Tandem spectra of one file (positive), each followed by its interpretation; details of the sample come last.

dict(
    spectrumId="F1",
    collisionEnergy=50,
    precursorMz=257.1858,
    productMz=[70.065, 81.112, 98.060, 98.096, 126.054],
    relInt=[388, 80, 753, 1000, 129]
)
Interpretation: Best ion formula, uncertain: C13H25N2O3+. Estimated probability 0.83. The spectrum may be mixed. It comes off at 19.5 min.
Peak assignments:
- 70.065 C4H8N+ loss of C9H17NO3
- 98.060 C5H8NO+ loss of C8H17NO2
- 98.096 C6H12N+ loss of C7H13NO3
- 126.054 C6H8NO2+ loss of C7H17NO

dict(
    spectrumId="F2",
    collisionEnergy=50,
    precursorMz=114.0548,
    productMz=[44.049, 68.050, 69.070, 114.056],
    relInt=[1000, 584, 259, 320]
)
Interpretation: Likely formula C5H7NO2 ([M+H]+, ion C5H8NO2+). Class: Carboxylic acids and derivatives. Estimated probability 0.83. The spectrum may be mixed. It comes off at 19.5 min.
Peak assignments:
- 44.049 C2H6N+ loss of C3H2O2
- 68.050 C4H6N+ loss of CH2O2
- 114.056 C5H8NO2+ precursor
Ranked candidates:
- 1-Pyrroline-5-carboxylic acid, O=C(O)C1CCC=N1 as [M+H]+ 11%
- Acetic acid, 2-(prop-2-ynylamino)-, C#CCNCC(=O)O as [M+H]+ 6%
- Propargylglycine, C#CCC(N)C(=O)O as [M+H]+ 6%
- 4-hydroxyproline, O=C(O)C1CC(O)CN1 as [M+H-H2O]+ 3%
- not listed 74%

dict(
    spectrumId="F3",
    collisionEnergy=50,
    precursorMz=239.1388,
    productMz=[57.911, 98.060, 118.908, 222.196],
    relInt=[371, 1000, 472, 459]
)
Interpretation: Best ion formula, uncertain: C12H19N2O3+. Some main peaks are unassigned, so the spectrum may be mixed. It comes off at 19.5 min.

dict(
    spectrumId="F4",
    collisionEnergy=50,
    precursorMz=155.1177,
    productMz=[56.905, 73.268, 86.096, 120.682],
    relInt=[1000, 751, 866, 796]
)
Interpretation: Likely formula C8H14N2O ([M+H]+, ion C8H15N2O+). Some main peaks are unassigned, so the spectrum may be mixed. It comes off at 19.5 min.

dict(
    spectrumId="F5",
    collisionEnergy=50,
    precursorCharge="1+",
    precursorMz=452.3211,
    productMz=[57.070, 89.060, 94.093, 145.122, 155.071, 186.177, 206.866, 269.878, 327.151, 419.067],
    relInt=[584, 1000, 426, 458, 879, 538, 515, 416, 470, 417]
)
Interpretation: The ion is C22H46NO8+. A better scan would help confirm this. Some main peaks are unassigned, so the spectrum may be mixed. It comes off at 19.5 min.

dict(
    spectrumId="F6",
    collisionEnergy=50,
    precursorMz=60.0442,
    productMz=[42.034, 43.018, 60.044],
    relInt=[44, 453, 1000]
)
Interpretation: The ion is C2H6NO+. Class: Carboximidic acids and derivatives. Estimated probability 1.00. It comes off at 19.5 min.
Peak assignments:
- 42.034 C2H4N+ loss of H2O
- 43.018 C2H3O+ loss of NH3
- 60.044 C2H6NO+ precursor

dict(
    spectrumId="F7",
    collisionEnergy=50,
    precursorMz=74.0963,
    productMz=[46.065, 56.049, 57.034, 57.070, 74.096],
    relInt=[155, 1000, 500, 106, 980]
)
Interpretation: Likely formula C4H11N ([M+H]+, ion C4H12N+). The spectrum may be mixed. It comes off at 19.5 min.

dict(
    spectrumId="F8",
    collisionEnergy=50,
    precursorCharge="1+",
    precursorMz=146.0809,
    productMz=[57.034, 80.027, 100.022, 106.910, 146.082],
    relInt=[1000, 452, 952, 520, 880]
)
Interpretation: The ion is C6H12NO3+. It comes off at 19.5 min.

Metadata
Organism: Escherichia coli
Acquired on: Thermo Orbitrap Exploris 240
Time: 4 h
Treatment: untreated growth control
Material: culture supernatant
Strain: clinical isolate
Project: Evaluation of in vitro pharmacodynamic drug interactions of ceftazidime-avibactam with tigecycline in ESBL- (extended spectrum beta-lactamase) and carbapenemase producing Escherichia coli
